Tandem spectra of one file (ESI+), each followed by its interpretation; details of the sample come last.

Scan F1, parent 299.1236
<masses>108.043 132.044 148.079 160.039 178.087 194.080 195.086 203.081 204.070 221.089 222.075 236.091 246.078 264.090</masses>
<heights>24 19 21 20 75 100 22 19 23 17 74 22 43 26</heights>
Tentative composition C13H19N2O6+. (p = 0.81). Retention 109 s.
Assigned peaks: 236.091 C12H14NO4+ (loss of CH5NO2); 222.075 C11H12NO4+ (loss of C2H7NO2); 203.081 C11H11N2O2+ (loss of C2H8O4); 194.080 C10H12NO3+ (loss of C3H7NO3); 178.087 C10H12NO2+ (loss of C3H7NO4); 160.039 C9H6NO2+ (loss of C4H13NO4); 132.044 C8H6NO+ (loss of C5H13NO5); 108.043 C6H6NO+ (loss of C7H13NO5)

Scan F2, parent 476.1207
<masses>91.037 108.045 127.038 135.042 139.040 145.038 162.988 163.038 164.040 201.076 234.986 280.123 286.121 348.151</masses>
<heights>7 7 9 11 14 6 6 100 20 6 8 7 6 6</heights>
Tentative composition C19H26NO11S+. This scan alone may not settle the call. (p = 0.80). Retention 140 s.
Assigned peaks: 280.123 C11H22NO5S+ (loss of C8H4O6); 201.076 C9H13O5+; 163.038 C9H7O3+; 162.988 C4H3O7+; 139.040 C7H7O3+; 127.038 C6H7O3+; 108.045 C6H6NO+

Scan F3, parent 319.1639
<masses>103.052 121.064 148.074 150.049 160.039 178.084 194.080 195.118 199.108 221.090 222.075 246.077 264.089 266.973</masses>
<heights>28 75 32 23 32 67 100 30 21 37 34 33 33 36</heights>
Tentative composition C17H23N2O4+. This spectrum alone may not be enough to confirm it. (p = 0.61). Retention 122 s.
Assigned peaks: 246.077 C13H12NO4+ (loss of C4H11N); 222.075 C11H12NO4+ (loss of C6H11N); 221.090 C11H13N2O3+ (loss of C6H10O); 199.108 C9H15N2O3+ (loss of C8H8O); 195.118 C15H15+ (loss of C2H8N2O4); 194.080 C10H12NO3+ (loss of C7H11NO); 160.039 C9H6NO2+ (loss of C8H17NO2); 121.064 C8H9O+ (loss of C9H14N2O3)

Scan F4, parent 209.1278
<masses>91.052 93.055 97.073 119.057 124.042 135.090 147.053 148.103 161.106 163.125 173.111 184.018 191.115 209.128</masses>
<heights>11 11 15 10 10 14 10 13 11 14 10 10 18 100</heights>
Tentative composition C11H17N2O2+. Retention 124 s.

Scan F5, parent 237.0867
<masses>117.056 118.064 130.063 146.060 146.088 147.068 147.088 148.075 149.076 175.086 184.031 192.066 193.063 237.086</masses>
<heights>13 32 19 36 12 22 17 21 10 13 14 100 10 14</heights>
Ion C11H13N2O4+, likely [M+H]+ of C11H12N2O4; structure open. (p = 0.73). Retention 98 s.
Assigned peaks: 237.086 C11H13N2O4+ precursor; 192.066 C10H10NO3+ (loss of CH3NO); 175.086 C10H11N2O+ (loss of CH2O3); 148.075 C9H10NO+ (loss of C2H3NO3); 146.060 C9H8NO+ (loss of C2H5NO3); 118.064 C8H8N+ (loss of C3H5NO4); 117.056 C5H9O3+ (loss of C6H4N2O)

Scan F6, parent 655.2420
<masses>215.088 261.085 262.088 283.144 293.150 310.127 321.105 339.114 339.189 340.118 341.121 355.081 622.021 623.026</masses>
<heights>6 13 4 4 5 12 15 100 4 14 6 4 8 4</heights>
Tentative composition C26H40N4NaO14+. Another ion of the same compound would help confirm this. (p = 0.53). Retention 117 s.

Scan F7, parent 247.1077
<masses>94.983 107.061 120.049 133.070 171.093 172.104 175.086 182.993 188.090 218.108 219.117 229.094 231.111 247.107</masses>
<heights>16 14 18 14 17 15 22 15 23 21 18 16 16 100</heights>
Ion C13H15N2O3+, likely [M+H]+ of C13H14N2O3; structure open. Retention 124 s.

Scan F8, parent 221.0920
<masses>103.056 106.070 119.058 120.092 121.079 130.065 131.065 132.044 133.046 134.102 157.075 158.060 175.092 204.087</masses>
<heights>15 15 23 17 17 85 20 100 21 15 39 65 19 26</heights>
Ion C11H13N2O3+, likely [M+H]+ of C11H12N2O3; structure open. (p = 0.85). Retention 114 s.
Assigned peaks: 158.060 C10H8NO+ (loss of CH5NO2); 157.075 C10H9N2+ (loss of CH2O2 + H2O); 132.044 C8H6NO+ (loss of C3H7NO2); 130.065 C9H8N+ (loss of C2H5NO3)
Possible structures for C11H12N2O3 [M+H]+ (probability): Oxindolylalanine, NC(CC1C(=O)Nc2ccccc21)C(=O)O: 0.14; 2-hydroxy-tryptophan, NC(Cc1c(O)[nH]c2ccccc12)C(=O)O: 0.14; other: 0.72

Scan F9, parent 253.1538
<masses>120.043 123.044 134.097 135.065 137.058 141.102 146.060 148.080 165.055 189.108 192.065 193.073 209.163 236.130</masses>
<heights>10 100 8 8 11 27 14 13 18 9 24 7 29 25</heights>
Ion C13H21N2O3+, likely [M+H]+ of C13H20N2O3; structure open. This scan alone may not settle the call. (p = 0.78). Retention 111 s.
Assigned peaks: 209.163 C12H21N2O+ (loss of CO2); 165.055 C9H9O3+ (loss of C4H12N2); 141.102 C7H13N2O+ (loss of C6H8O2); 134.097 C9H12N+ (loss of C4H9NO3); 123.044 C7H7O2+ (loss of C6H14N2O)
Possible structures for C13H20N2O3 [M+H]+ (probability): N-(4-aminobutyl)-3-(3,4-dihydroxyphenyl)propanimidic acid, NCCCCNC(=O)CCc1ccc(O)c(O)c1: 0.12; other: 0.88

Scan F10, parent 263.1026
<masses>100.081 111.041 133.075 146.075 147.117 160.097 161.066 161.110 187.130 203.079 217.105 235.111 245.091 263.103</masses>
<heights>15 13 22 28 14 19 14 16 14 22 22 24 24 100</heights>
Tentative composition C13H15N2O4+. This scan alone may not settle the call. Retention 121 s.

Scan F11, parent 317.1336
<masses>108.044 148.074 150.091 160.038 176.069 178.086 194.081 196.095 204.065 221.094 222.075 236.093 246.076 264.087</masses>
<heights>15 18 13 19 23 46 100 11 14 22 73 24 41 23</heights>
Tentative composition C13H21N2O7+. (p = 0.61). Retention 110 s.
Assigned peaks: 264.087 C13H14NO5+ (loss of 2 H2O + NH3); 246.076 C13H12NO4+ (loss of H9NO3); 236.093 C12H14NO4+ (loss of CH7NO3); 222.075 C11H12NO4+ (loss of C2H9NO3); 204.065 C11H10NO3+ (loss of C2H11NO4); 194.081 C10H12NO3+ (loss of C3H9NO4); 178.086 C10H12NO2+ (loss of C3H9NO5); 176.069 C10H10NO2+ (loss of C3H11NO5); 160.038 C9H6NO2+ (loss of C4H15NO5); 150.091 C9H12NO+ (loss of C4H9NO6); 148.074 C9H10NO+ (loss of C4H11NO6); 108.044 C6H6NO+

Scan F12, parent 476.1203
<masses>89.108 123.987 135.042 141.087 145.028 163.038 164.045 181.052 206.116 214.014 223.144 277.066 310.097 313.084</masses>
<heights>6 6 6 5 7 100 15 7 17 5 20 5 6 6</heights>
Tentative composition C19H26NO11S+. This scan alone may not settle the call. (p = 0.65). Retention 100 s.
Assigned peaks: 310.097 C11H20NO7S+ (loss of C8H6O4); 277.066 C18H13OS+ (loss of CH13NO10); 206.116 C12H16NO2+; 181.052 C6H13O4S+; 163.038 C9H7O3+; 145.028 C9H5O2+; 123.987 CH2NO6+

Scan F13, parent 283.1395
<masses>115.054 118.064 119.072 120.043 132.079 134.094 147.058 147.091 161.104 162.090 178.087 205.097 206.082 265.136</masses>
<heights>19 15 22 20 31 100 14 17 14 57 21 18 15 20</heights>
Ion C12H19N4O4+, likely [M+H]+ of C12H18N4O4; structure open. This scan alone may not settle the call. (p = 0.87). Retention 109 s.
Assigned peaks: 206.082 C11H12NO3+ (loss of CH7N3O); 205.097 C11H13N2O2+ (loss of CH6N2O2); 178.087 C10H12NO2+ (loss of C2H7N3O2); 162.090 C10H12NO+ (loss of C2H7N3O3); 161.104 C5H13N4O2+ (loss of C7H6O2); 147.091 C9H11N2+ (loss of C3H8N2O4); 118.064 C8H8N+ (loss of C4H11N3O4); 115.054 C9H7+ (loss of C3H12N4O4)

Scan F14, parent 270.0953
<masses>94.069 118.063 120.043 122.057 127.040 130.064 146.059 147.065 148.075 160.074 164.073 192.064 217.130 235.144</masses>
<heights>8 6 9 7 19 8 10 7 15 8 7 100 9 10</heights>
Tentative composition C12H16NO6+. This scan alone may not settle the call. (p = 0.67). Retention 108 s.
Assigned peaks: 192.064 C10H10NO3+ (loss of C2H6O3); 160.074 C10H10NO+ (loss of C2H6O5); 148.075 C9H10NO+ (loss of C3H6O5); 147.065 C6H11O4+ (loss of C6H5NO2); 146.059 C9H8NO+ (loss of C3H8O5); 130.064 C9H8N+ (loss of C3H8O6); 127.040 C6H7O3+ (loss of C6H9NO3); 120.043 C7H6NO+ (loss of C5H10O5)

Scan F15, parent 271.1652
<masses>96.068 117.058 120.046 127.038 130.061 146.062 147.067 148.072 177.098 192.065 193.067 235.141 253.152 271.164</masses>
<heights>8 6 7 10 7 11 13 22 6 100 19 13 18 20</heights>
Tentative composition C13H23N2O4+. Another ion of the same compound would help confirm this. Some main peaks are unassigned, so the spectrum may be mixed. Retention 111 s.

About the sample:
Organism: Solanum tuberosum
Acquired on: maXis Impact
Material: potato tuber
Strain: All Blue
Flesh color: Purple
Treatment: Fries
Method: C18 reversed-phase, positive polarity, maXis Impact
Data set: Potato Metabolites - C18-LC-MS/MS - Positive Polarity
Tags: Potato metabolites
